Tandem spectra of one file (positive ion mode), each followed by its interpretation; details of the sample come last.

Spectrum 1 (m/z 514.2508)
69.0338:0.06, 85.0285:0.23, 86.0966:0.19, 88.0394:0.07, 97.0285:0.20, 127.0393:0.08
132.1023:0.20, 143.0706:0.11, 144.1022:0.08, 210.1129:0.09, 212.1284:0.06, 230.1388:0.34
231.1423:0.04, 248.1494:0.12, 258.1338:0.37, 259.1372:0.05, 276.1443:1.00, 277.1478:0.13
Ranked ion formulas (unconfirmed): C21H40NO13+ 0.87. If C21H40NO13+: peaks explained: 276.1443 C12H22NO6+, 258.1338 C12H20NO5+, 248.1494 C11H22NO5+, 230.1388 C11H20NO4+, 212.1284 C11H18NO3+, 210.1129 C11H16NO3+, 144.1022 C7H14NO2+, 143.0706 C7H11O3+, 132.1023 C6H14NO2+, 127.0393 C6H7O3+, 97.0285 C5H5O2+, 88.0394 C3H6NO2+, 86.0966 C5H12N+, 85.0285 C4H5O2+, 69.0338 C4H5O+. Retention 0.5 min.

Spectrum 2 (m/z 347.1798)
72.0811:0.26 <C4H10N+>, 84.0809:0.12 <C5H10N+>, 86.0965:0.51 <C5H12N+>, 116.0709:0.16 <C5H10NO2+>, 150.0916:0.45 <C9H12NO+>, 168.1021:0.17 <C9H14NO2+>
173.1287:0.12 <C8H17N2O2+>, 185.1652:0.12 <C10H21N2O+>, 186.1129:1.00 <C9H16NO3+>, 201.1240:0.43 <C9H17N2O3+>, 204.1235:0.15 <C9H18NO4+>, 215.1392:0.11 <C10H19N2O3+>
293.1497:0.73 <C15H21N2O4+ loss of 3 H2O>, 294.1531:0.13, 295.1659:0.12, 311.1603:0.48 <C15H23N2O5+ loss of 2 H2O>, 329.1706:0.19 <C15H25N2O6+ loss of H2O>, 347.1816:0.11 <C15H27N2O7+ precursor>
Likely formula C15H26N2O7 ([M+H]+, ion C15H27N2O7+). Confidence 0.74. Retention 0.6 min.

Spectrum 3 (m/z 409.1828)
70.0655:0.29 <C4H8N+>, 72.0811:0.45 <C4H10N+>, 84.0446:0.31 <C4H6NO+>, 86.0965:0.21 <C5H12N+>, 97.0285:0.24 <C5H5O2+>, 118.0864:0.26 <C5H12NO2+>
120.0811:0.48 <C8H10N+>, 126.0553:1.00 <C6H8NO2+>, 183.1135:0.52 <C9H15N2O2+>, 207.1132:0.51 <C11H15N2O2+>, 225.1235:0.91 <C11H17N2O3+>, 229.1184:0.84 <C10H17N2O4+>
250.1075:0.32 <C13H16NO4+>, 253.1184:0.47, 271.1291:0.67 <C12H19N2O5+>, 325.1401:0.21 <C15H21N2O6+ loss of CH8O4>, 357.1456:0.21, 375.1547:0.29
Likely formula C16H28N2O10 ([M+H]+, ion C16H29N2O10+). Confidence 0.78. Retention 0.7 min.

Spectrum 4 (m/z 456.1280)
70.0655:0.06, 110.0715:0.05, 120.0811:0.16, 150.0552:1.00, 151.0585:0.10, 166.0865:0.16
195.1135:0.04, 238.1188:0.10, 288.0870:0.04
Low-mass fragments fit 120.0811 C8H10N+, 70.0655 C4H8N+. Often a marker: 120.0811 (phenylalanine immonium); isomers are possible. Retention 0.5 min.

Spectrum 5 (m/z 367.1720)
60.0449:0.31 <C2H6NO+>, 70.0655:0.25 <C4H8N+>, 72.0811:0.43 <C4H10N+>, 84.0446:0.23 <C4H6NO+>, 84.0810:0.27 <C5H10N+>, 85.0286:0.18 <C4H5O2+>
102.0551:0.59 <C4H8NO2+>, 110.0715:0.24, 118.0865:0.60 <C5H12NO2+>, 120.0811:0.42 <C8H10N+>, 136.0762:0.33 <C8H10NO+>, 159.1130:0.53 <C7H15N2O2+>
166.0866:0.32 <C9H12NO2+>, 183.1134:0.50 <C9H15N2O2+>, 205.1187:1.00 <C8H17N2O4+>, 229.1185:0.66 <C10H17N2O4+>, 247.1290:0.58 <C10H19N2O5+>, 283.1291:0.28 <C13H19N2O5+ loss of CH8O4>
Likely formula C14H26N2O9 ([M+H]+, ion C14H27N2O9+). Confidence 0.77. Retention 0.5 min.

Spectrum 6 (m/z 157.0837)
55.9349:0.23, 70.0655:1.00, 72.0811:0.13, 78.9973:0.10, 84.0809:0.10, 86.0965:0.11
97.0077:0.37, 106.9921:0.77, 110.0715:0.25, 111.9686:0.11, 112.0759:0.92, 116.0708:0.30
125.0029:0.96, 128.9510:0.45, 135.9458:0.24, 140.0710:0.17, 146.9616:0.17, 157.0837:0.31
Low-mass fragments fit 116.0708 C5H10NO2+, 112.0759 C6H10NO+, 110.0715 C5H8N3+, 84.0809 C5H10N+. Often a marker: 110.0715 (histidine immonium); isomers are possible. Retention 0.7 min.

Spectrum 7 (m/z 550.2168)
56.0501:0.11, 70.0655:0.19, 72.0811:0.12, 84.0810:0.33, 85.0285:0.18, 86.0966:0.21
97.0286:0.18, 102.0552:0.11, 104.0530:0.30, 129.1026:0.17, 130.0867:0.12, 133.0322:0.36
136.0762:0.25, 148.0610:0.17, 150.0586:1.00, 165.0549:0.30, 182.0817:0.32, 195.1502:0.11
Low-mass fragments fit 148.0610 C5H10NO4+, 136.0762 C8H10NO+, 130.0867 C6H12NO2+, 129.1026 C6H13N2O+, 102.0552 C4H8NO2+, 97.0286 C5H5O2+, 86.0966 C5H12N+, 85.0285 C4H5O2+, 84.0810 C5H10N+, 72.0811 C4H10N+, 70.0655 C4H8N+, 56.0501 C3H6N+. Often a marker: 136.0762 (tyrosine immonium), 86.0966 (leucine or isoleucine immonium), 84.0810 (lysine or pipecolate immonium); isomers are possible. Retention 0.3 min.

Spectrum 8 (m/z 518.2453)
70.0655:0.36 <C4H8N+>, 72.0811:0.49 <C4H10N+>, 84.0446:0.24 <C4H6NO+>, 84.0809:0.70 <C5H10N+>, 85.0287:0.17 <C4H5O2+>, 86.0966:0.74 <C5H12N+>
101.0600:0.20 <C5H9O2+>, 102.0552:0.21 <C4H8NO2+>, 110.0716:0.19, 116.0707:0.21 <C5H10NO2+>, 118.0865:1.00 <C5H12NO2+>, 129.1026:0.73
130.0867:0.29 <C6H12NO2+>, 132.1024:0.20 <C6H14NO2+>, 136.0762:0.31 <C8H10NO+>, 147.1132:0.26, 165.0549:0.25 <C9H9O3+>, 182.0818:0.33 <C9H12NO3+>
Best ion formula, uncertain: C20H40NO14+. This ion alone may not settle the call. Confidence 0.83. Retention 0.3 min.

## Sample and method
Sample origin: Homo sapiens
Acquired on: Q Exactive
Study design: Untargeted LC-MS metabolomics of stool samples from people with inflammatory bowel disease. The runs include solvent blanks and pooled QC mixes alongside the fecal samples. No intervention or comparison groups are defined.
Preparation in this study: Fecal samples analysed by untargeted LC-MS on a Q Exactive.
Clinical group: inflammatory bowel disease
Material: feces
Title: IBD Stool Samples Metabolomics
Keywords: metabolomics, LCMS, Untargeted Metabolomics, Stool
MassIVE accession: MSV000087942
